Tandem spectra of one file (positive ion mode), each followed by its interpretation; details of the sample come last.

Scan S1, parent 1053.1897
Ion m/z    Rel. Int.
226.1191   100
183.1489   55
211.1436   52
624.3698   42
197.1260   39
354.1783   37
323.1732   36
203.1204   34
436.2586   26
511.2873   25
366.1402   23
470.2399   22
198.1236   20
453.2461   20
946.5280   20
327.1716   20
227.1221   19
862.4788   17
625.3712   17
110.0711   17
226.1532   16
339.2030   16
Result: By mass alone: 110.0711 C5H8N3+. Possible markers: 110.0711 (histidine immonium). It comes off at 5.1 min.

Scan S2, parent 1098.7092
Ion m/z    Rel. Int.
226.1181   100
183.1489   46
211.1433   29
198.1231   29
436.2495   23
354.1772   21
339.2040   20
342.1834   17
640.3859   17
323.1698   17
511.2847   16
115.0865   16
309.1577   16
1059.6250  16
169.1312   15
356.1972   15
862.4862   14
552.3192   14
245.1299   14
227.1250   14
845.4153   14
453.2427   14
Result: By mass alone: 115.0865 C5H11N2O+. It comes off at 5.1 min.

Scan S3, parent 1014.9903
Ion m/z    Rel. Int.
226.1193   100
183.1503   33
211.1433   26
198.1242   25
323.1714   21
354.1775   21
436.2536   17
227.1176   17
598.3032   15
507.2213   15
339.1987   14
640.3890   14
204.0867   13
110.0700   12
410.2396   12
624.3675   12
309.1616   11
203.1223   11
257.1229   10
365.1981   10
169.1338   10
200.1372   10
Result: By mass alone: 169.1338 C9H17N2O+. It comes off at 5.1 min.

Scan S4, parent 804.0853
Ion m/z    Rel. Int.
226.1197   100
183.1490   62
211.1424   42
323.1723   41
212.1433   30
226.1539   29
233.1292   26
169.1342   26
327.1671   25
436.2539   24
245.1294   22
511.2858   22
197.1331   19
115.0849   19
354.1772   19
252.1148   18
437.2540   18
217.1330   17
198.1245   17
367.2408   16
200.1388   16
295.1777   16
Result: By mass alone: 169.1342 C9H17N2O+. It comes off at 5.1 min.

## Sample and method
Source: Homo sapiens
MS platform: maXis
Clinical group: healthy
Material: breast milk
Extract: methanol-water (4:1)
Method: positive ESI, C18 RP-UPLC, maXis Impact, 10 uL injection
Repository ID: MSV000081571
